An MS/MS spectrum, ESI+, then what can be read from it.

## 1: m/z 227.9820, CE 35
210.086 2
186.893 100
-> Likely inorganic or metal-containing ion. This scan alone may not settle the call. (p = 0.78). tR 8.7 min.

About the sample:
Listed for the study as a whole: Petroselinum crispum, blank sample
MS platform: LTQ-FT (Thermo Fisher Scientific)
Sample metadata: organism: Petroselinum crispum; cultivar: Paramount; tissue: root; treatment: cultivation shelf grown, 34S labeled
Dataset: LC-MS analysis of parsley
Accession: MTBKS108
